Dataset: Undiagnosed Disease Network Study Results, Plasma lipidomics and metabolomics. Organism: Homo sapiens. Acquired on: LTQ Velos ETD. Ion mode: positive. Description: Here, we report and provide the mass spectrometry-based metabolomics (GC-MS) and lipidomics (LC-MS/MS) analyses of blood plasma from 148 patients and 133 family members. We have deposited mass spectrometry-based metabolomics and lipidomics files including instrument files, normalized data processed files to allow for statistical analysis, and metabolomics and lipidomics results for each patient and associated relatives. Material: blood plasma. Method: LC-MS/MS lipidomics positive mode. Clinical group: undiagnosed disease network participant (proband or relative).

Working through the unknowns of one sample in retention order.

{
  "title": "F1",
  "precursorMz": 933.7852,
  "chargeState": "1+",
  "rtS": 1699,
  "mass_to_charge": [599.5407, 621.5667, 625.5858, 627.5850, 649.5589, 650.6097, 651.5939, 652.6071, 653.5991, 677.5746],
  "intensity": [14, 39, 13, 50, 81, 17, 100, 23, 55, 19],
  "label": ["C40H71O3+", "", "", "", "", "", "C41H79O5+", "", "", ""]
}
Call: Ion formula probably C59H106NaO6+.

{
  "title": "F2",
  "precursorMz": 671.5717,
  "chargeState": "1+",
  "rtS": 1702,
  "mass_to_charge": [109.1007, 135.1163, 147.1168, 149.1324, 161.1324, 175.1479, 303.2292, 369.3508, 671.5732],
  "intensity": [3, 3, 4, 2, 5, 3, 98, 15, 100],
  "label": ["", "", "", "", "C12H17+", "", "C18H32NaO2+", "C27H45+", "C45H76NaO2+ (precursor)"]
}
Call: A weak lead: CE 18:2, C45H76O2, [M+Na]+.

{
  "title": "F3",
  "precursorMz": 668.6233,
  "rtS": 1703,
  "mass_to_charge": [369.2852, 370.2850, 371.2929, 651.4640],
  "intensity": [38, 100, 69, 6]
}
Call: Ion formula probably C45H80NO2+. What was isolated is the M+2 isotope of that ion.

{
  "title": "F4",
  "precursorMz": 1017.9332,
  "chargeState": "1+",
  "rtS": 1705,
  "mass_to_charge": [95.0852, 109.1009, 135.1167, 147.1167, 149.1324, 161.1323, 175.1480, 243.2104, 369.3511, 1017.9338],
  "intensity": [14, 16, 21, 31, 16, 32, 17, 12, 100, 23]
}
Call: Small ions: 161.1323 C12H17+, 149.1324 C11H17+, 147.1167 C11H15+, 135.1167 C10H15+, 109.1009 C8H13+, 95.0852 C7H11+. No formula scored well. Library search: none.

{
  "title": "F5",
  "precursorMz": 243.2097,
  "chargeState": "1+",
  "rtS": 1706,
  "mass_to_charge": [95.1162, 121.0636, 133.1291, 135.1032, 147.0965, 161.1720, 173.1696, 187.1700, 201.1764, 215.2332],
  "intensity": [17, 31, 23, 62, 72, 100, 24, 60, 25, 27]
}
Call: Ion formula C18H27+; adduct and structure open. This scan alone may not settle the call. Much of the strong signal is not assigned to this ion.

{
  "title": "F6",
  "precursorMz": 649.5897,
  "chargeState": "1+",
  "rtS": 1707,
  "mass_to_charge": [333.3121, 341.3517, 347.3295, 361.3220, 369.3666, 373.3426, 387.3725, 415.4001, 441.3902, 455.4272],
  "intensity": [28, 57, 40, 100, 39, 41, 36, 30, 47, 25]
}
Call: Ion formula probably C45H77O2+. This scan alone may not settle the call. Much of the strong signal is not assigned to this ion.

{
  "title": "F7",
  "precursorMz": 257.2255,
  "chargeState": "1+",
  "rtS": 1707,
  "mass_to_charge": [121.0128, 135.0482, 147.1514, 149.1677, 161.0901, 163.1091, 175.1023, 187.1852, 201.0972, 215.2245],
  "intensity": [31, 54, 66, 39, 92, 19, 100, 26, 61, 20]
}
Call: Ion formula C19H29+; adduct and structure open. This scan alone may not settle the call. Much of the strong signal is not assigned to this ion.

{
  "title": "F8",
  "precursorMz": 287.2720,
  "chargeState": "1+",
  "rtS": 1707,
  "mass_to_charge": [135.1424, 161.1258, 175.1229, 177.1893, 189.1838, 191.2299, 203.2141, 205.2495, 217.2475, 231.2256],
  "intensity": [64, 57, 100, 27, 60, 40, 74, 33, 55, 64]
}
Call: Ion formula C21H35+; adduct and structure open. This scan alone may not settle the call. Much of the strong signal is not assigned to this ion.

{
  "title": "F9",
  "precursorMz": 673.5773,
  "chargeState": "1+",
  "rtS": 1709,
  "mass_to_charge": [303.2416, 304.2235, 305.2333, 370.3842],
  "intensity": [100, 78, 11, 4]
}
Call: Ion formula probably C45H76NaO2+. What was isolated is the M+2 isotope of that ion.

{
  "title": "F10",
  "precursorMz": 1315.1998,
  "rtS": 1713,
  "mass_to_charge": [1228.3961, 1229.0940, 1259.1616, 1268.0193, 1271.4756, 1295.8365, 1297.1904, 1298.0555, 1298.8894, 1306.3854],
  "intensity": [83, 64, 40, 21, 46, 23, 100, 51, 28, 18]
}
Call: Ion formula C90H156NO4+; adduct and structure open. This ion alone may not settle the call.

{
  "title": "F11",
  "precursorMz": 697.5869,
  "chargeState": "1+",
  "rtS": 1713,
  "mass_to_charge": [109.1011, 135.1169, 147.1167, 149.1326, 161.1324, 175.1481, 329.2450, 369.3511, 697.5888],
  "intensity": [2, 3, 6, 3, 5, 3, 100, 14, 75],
  "label": ["", "", "C11H15+", "", "C12H17+", "", "C20H34NaO2+", "C27H45+", "C47H78NaO2+ (precursor)"]
}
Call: C47H78NaO2+; most likely C47H78O2 as [M+Na]+. No structure assigned. Class: Steroids and steroid derivatives.

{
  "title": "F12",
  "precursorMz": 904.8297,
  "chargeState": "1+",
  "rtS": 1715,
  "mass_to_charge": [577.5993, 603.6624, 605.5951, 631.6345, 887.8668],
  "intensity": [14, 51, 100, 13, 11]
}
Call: Ion formula probably C57H110NO6+.

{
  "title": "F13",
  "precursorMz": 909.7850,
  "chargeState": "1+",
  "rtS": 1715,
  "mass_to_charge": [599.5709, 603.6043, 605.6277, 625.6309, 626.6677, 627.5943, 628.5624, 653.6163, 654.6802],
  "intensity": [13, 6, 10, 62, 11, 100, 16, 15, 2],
  "label": ["C39H76NaO2+", "", "", "", "", "C39H79O5+", "", "", ""]
}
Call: C57H106NaO6+; most likely C57H106O6 as [M+Na]+. No structure assigned. Class: Glycerolipids. This scan alone may not settle the call.

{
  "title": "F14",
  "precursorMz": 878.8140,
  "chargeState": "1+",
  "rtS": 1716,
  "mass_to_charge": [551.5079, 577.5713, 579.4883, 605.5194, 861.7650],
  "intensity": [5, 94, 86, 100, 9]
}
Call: Ion formula probably C55H108NO6+. This scan alone may not settle the call.

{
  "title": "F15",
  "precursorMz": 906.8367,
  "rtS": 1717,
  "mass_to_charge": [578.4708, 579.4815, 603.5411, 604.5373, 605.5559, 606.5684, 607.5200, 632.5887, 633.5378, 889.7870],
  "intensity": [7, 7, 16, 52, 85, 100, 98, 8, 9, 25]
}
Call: Ion formula probably C57H110NO6+. What was isolated is the M+2 isotope of that ion.

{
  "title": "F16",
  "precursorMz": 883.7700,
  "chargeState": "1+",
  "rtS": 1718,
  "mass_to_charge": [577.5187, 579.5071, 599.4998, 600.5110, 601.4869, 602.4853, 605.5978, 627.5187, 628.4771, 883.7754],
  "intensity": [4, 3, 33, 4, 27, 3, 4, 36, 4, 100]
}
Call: Ion formula probably C55H104NaO6+. This scan alone may not settle the call.

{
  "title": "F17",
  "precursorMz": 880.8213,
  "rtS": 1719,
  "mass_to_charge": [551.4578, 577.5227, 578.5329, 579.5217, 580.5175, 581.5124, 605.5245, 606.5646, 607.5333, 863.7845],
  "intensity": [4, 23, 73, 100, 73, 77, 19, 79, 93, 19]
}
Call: Ion formula probably C55H108NO6+. What was isolated is the M+2 isotope of that ion.

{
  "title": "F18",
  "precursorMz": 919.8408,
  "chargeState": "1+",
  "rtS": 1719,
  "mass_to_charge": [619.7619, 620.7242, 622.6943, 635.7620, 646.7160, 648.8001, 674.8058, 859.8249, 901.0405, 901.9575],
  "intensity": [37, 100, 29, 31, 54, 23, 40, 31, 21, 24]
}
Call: Ion formula probably C57H111N2O6+. This ion alone may not settle the call.

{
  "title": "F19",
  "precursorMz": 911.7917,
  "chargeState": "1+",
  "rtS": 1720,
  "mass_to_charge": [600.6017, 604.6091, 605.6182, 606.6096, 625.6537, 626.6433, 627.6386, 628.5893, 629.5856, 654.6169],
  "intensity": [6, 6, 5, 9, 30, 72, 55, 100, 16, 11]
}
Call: Ion formula probably C57H106NaO6+.

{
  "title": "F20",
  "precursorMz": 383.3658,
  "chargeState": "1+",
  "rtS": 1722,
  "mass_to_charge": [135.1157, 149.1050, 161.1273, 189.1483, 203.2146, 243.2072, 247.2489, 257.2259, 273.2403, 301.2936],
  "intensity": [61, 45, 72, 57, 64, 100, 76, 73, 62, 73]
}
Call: Ion formula C28H47+; adduct and structure open. This scan alone may not settle the call. Much of the strong signal is not assigned to this ion.

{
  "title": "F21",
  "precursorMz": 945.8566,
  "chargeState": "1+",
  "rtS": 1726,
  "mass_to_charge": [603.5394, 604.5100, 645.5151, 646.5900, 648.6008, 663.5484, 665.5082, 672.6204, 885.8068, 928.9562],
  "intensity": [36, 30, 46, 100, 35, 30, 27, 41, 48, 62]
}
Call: Ion formula probably C59H113N2O6+. This ion alone may not settle the call.

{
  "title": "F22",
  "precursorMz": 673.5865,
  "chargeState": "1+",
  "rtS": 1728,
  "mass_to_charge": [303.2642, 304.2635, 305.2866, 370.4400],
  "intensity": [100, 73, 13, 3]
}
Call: Ion formula probably C47H77O2+. This scan alone may not settle the call.

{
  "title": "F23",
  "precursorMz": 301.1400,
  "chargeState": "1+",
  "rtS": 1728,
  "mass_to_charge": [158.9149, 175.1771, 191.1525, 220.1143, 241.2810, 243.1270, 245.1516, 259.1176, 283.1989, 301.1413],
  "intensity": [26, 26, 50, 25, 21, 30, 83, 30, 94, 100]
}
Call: Ion formula probably C16H22NaO4+. This scan alone may not settle the call. Much of the strong signal is not assigned to this ion.

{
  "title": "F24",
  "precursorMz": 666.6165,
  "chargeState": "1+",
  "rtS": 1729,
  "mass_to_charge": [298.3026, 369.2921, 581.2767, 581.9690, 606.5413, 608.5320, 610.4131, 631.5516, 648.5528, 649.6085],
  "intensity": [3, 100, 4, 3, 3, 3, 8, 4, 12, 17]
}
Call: Ion formula probably C45H80NO2+. This scan alone may not settle the call. Much of the strong signal is not assigned to this ion.

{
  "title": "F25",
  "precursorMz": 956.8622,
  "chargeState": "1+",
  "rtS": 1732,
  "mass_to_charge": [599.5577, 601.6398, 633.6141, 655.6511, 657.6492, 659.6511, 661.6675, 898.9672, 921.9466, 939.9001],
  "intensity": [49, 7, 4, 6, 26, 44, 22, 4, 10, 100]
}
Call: Ion formula probably C61H114NO6+.

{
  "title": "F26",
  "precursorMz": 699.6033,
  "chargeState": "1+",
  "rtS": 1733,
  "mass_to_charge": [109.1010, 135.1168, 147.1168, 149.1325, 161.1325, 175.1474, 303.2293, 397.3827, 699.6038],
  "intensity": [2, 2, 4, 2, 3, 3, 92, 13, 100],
  "label": ["", "", "C11H15+", "", "", "", "C18H32NaO2+", "C29H49+", "C47H80NaO2+ (precursor)"]
}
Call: Likely SE 29:1/18:2, CCCCCC=CCC=CCCCCCCCC(=O)OC1CCC2(C)C(=CCC3C2CCC2(C)C(C(C)CCC(CC)C(C)C)CCC32)C1 or a close isomer (C47H80O2, [M+Na]+). Class: Steroids and steroid derivatives.
Chance of each structure for C47H80O2 [M+Na]+: SE 29:1/18:2, CCCCCC=CCC=CCCCCCCCC(=O)OC1CCC2(C)C(=CCC3C2CCC2(C)C(C(C)CCC(CC)C(C)C)CCC32)C1 (0.80) | none of these (0.20)

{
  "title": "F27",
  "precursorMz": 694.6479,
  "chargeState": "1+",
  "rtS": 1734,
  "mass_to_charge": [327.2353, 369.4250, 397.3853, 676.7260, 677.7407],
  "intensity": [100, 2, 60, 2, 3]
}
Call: C47H84NO2+; most likely C47H80O2 as [M+NH4]+. No structure assigned. Much of the strong signal is not assigned to this ion.

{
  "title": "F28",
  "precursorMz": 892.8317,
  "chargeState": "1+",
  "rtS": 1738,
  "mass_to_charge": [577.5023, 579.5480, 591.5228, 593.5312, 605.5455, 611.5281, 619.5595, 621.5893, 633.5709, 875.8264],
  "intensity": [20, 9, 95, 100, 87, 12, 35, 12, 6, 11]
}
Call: Ion formula C56H110NO6+; adduct and structure open.

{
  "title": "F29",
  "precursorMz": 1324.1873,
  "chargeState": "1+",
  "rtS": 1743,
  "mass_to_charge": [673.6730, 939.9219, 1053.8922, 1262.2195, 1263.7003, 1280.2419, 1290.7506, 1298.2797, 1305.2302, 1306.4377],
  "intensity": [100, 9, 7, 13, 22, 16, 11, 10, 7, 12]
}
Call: Ion formula C90H156NaO4+; adduct and structure open. This ion alone may not settle the call. Much of the strong signal is not assigned to this ion.

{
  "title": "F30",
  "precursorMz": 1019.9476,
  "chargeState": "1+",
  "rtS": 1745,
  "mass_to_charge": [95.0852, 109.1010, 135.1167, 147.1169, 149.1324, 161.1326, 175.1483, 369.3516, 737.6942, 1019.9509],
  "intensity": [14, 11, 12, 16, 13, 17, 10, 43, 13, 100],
  "label": ["C7H11+", "C8H13+", "C10H15+", "C11H15+", "C11H17+", "C12H17+", "C13H19+", "C27H45+", "C54H89+", "C72H123O2+ (precursor)"]
}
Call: C72H123O2+; most likely C72H122O2 as [M+H]+. No structure assigned. This scan alone may not settle the call.
Chance of each structure for C72H122O2 [M+H]+: CC(C)CCCC(C)C1CCC2C3CC=C4CC(CCCCCCCCC=CCCCCCCCC(=O)OC5CCC6(C)C(=CCC7C6CCC6(C)C(C(C)CCCC(C)C)CCC76)C5)CCC4(C)C3CCC12C (0.25) | none of these (0.75)

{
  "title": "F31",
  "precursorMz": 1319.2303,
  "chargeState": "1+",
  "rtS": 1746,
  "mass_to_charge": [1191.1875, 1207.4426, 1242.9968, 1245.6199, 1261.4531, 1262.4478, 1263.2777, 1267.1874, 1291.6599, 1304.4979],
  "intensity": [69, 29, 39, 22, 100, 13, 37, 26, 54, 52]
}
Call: Ion formula C90H160NO4+; adduct and structure open. This ion alone may not settle the call. Much of the strong signal is not assigned to this ion.

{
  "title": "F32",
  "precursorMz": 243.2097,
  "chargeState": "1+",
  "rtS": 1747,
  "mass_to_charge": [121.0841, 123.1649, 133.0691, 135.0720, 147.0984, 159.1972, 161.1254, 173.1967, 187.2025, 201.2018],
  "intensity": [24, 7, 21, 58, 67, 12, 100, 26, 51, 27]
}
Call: Ion formula C18H27+; adduct and structure open. This scan alone may not settle the call. Much of the strong signal is not assigned to this ion.

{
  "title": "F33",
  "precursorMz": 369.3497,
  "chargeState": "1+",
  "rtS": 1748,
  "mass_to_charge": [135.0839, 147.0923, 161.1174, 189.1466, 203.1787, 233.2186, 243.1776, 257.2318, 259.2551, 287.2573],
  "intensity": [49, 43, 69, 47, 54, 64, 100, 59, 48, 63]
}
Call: Ion formula C27H45+; adduct and structure open. This scan alone may not settle the call. Much of the strong signal is not assigned to this ion.

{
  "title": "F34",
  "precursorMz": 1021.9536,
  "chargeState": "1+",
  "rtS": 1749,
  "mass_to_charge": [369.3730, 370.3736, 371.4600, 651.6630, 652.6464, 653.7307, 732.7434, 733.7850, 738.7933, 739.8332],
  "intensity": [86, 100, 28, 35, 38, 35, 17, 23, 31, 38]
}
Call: Ion formula probably C72H123O2+. What was isolated is the M+2 isotope of that ion.
